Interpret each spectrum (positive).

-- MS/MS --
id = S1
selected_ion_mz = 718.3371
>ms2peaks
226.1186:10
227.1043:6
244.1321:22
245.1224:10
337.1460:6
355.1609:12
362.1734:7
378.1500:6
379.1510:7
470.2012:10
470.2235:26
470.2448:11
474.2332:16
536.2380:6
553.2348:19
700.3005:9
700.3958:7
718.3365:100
Unknown. Eluted at 8.4 min.

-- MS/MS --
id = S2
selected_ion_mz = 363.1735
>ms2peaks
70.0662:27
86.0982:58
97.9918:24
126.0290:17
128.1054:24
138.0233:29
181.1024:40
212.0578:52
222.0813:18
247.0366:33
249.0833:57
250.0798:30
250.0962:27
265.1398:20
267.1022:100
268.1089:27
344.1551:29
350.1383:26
Fragments with one fitting formula: 70.0662 C4H8N+. Often a marker: 70.0662 (proline immonium); isomers are possible. Eluted at 8.3 min.

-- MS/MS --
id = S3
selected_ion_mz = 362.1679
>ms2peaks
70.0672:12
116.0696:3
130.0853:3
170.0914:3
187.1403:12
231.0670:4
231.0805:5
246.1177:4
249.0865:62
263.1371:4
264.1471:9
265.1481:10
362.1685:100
C16H25N3NaO5+; most likely C16H25N3O5 as [M+Na]+. No structure assigned. This ion alone may not settle the call. Estimated probability 0.73. Eluted at 8.4 min.

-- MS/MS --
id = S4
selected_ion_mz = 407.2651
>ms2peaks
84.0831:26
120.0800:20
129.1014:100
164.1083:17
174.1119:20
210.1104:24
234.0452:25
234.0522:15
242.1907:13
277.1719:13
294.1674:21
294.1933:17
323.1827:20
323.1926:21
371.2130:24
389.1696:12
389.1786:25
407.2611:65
Fragments with one fitting formula: 164.1083 C10H14NO+. Eluted at 8.3 min.

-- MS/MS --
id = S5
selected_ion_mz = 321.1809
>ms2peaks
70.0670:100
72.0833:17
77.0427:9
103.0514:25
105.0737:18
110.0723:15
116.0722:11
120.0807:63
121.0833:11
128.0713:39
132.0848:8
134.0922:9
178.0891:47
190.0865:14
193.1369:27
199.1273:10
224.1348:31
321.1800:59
Fragments with one fitting formula: 128.0713 C6H10NO2+, 120.0807 C8H10N+. Often a marker: 120.0807 (phenylalanine immonium); isomers are possible. Eluted at 8.4 min.

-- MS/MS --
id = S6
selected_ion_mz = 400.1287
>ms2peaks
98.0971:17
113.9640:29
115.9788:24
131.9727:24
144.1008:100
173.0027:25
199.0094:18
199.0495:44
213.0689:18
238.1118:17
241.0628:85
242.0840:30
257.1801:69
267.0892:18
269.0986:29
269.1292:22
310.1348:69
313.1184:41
Fragments with one fitting formula: 98.0971 C6H12N+. Eluted at 8.3 min.

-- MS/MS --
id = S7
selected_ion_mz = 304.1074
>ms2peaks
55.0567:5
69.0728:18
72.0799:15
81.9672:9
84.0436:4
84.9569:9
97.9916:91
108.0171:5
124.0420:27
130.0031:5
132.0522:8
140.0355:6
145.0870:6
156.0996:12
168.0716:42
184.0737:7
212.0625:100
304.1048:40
Fragments with one fitting formula: 72.0799 C4H10N+. Eluted at 8.3 min.

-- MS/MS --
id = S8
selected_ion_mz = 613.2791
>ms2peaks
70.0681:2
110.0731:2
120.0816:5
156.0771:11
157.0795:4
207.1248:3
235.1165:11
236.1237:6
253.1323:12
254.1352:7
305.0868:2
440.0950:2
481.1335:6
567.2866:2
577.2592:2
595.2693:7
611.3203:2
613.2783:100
C29H38N7O8+; most likely C29H37N7O8 as [M+H]+. No structure assigned. What was isolated is the M+1 isotope of that ion. Estimated probability 0.88. Eluted at 8.3 min.

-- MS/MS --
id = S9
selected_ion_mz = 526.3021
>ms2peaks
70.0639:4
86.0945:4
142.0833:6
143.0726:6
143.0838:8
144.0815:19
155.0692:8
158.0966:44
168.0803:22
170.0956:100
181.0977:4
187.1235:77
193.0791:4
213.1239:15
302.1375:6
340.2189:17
Fragments with one fitting formula: 158.0966 C11H12N+, 144.0815 C10H10N+. Eluted at 8.4 min.

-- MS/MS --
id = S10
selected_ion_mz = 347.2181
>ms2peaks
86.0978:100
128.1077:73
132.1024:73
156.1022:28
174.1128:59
Composition C16H31N2O6+; not identified further. Class: Carboxylic acids and derivatives. Estimated probability 1.00. Eluted at 8.3 min.

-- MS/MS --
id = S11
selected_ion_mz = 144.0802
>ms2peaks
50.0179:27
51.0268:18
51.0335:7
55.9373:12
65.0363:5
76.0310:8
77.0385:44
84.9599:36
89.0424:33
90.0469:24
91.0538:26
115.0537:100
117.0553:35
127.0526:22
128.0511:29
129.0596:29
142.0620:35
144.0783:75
Precursor loses NH3 to 127.0526. Fragments with one fitting formula: 117.0553 C5H9O3+, 115.0537 C9H7+, 91.0538 C7H7+, 77.0385 C6H5+. Often a marker: 91.0538 (benzyl or tropylium); isomers are possible. Eluted at 8.4 min.

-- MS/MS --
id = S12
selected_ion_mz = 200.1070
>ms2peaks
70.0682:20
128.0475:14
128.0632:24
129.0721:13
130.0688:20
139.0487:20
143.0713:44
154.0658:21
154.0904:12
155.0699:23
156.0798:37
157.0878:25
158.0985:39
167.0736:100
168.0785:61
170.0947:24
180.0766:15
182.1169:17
C13H14NO+; most likely C13H13NO as [M+H]+. No structure assigned. Some main peaks are unassigned, so the spectrum may be mixed. Eluted at 8.4 min.

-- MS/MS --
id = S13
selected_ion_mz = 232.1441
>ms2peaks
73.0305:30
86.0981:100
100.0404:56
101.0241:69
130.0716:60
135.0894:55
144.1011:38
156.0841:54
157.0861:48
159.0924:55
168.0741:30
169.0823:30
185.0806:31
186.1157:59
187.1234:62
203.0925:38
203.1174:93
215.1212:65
Best ion formula, uncertain: C13H18N3O+. Some main peaks are unassigned, so the spectrum may be mixed. Eluted at 8.4 min.

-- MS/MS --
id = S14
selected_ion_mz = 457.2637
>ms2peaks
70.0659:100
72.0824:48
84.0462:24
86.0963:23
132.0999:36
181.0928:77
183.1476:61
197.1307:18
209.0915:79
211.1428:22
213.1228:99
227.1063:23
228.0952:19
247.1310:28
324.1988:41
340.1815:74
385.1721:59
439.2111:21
Best ion formula, uncertain: C21H37N4O7+. This spectrum alone may not be enough to confirm it. Estimated probability 0.57. Eluted at 8.3 min.

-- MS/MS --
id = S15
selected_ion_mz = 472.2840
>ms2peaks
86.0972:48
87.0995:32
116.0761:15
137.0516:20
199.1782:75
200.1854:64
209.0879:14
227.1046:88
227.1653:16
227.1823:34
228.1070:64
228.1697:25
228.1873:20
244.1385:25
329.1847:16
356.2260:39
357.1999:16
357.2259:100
C22H39N4O7+; most likely C22H38N4O7 as [M+H]+. No structure assigned. What was isolated is the M+1 isotope of that ion. Estimated probability 0.86. Eluted at 8.4 min.

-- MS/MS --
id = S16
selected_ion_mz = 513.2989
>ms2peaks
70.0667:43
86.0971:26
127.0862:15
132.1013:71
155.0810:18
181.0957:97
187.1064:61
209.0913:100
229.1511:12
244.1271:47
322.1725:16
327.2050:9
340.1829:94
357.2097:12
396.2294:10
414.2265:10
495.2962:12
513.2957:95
Candidate ion formulas, none certain: C26H45N2O6S+ (87% of fragment height). Fragments with one fitting formula: 86.0971 C5H12N+. Often a marker: 86.0971 (leucine or isoleucine immonium); isomers are possible. Eluted at 8.3 min.

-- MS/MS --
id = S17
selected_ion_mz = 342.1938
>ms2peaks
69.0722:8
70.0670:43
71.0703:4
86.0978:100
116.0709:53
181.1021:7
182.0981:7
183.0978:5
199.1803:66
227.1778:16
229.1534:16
Best ion formula, uncertain: C16H26N3O5+. What was isolated is the M+2 isotope of that ion. Eluted at 8.3 min.

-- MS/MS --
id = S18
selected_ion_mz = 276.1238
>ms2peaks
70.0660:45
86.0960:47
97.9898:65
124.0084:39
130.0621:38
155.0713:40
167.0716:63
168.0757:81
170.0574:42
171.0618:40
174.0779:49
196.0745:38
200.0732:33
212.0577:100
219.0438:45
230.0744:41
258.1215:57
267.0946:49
Fragments with one fitting formula: 86.0960 C5H12N+, 70.0660 C4H8N+. Often a marker: 86.0960 (leucine or isoleucine immonium), 70.0660 (proline immonium); isomers are possible. Eluted at 8.4 min.

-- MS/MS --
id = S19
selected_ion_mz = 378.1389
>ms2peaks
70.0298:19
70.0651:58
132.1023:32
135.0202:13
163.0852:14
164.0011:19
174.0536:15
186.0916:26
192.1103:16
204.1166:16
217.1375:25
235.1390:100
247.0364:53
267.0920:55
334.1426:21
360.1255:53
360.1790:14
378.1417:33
Fragments with one fitting formula: 70.0651 C4H8N+, 70.0298 C3H4NO+. Often a marker: 70.0651 (proline immonium); isomers are possible. Eluted at 8.3 min.

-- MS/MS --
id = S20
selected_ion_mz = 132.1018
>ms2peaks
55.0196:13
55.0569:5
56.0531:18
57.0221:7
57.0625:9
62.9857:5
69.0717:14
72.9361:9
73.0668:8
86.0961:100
C6H14NO2+; most likely C6H13NO2 as [M+H]+. No structure assigned. Class: Carboxylic acids and derivatives. A better scan would help confirm this. Estimated probability 0.93. Eluted at 8.3 min.
Chance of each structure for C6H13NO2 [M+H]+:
Leucine, CC(C)CC(N)C(=O)O, p=47%
Isoleucine, CCC(C)C(N)C(=O)O, p=7%
something else, p=46%

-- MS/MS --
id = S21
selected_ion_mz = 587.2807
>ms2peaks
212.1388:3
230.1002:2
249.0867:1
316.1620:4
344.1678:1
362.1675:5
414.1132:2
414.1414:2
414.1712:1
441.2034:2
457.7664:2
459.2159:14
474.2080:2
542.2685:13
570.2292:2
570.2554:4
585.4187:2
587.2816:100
C26H40N6NaO8+; most likely C26H40N6O8 as [M+Na]+. No structure assigned. This ion alone may not settle the call. Estimated probability 0.70. Eluted at 8.3 min.

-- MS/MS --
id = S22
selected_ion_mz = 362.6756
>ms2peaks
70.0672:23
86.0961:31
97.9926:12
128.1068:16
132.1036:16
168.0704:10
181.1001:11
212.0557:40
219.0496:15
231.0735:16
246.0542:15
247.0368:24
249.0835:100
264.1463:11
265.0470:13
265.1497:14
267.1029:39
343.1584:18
Fragments with one fitting formula: 86.0961 C5H12N+. Often a marker: 86.0961 (leucine or isoleucine immonium); isomers are possible. Eluted at 8.3 min.

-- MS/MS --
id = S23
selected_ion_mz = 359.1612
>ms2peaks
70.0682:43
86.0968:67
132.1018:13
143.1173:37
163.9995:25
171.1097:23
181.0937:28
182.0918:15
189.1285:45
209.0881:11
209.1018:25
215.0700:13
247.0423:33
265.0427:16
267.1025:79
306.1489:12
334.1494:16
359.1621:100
Fragments with one fitting formula: 86.0968 C5H12N+. Often a marker: 86.0968 (leucine or isoleucine immonium); isomers are possible. Eluted at 8.3 min.

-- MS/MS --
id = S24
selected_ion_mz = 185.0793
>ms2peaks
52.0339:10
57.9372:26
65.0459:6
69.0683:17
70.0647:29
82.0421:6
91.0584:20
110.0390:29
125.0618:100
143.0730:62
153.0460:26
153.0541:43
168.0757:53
Precursor loses CH4O to 153.0541. Eluted at 8.3 min.

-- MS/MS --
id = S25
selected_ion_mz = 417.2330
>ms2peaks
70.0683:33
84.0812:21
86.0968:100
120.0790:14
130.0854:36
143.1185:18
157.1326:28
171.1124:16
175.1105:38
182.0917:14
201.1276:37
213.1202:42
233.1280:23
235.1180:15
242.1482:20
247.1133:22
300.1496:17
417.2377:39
Best ion formula, uncertain: C18H33N4O7+. This spectrum alone may not be enough to confirm it. Estimated probability 0.58. Eluted at 8.4 min.

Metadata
Source given for the study: vinegar
Mass spectrometer: Agilent 5977B,  TripleTOF5600
Material: commercial vinegar
Title: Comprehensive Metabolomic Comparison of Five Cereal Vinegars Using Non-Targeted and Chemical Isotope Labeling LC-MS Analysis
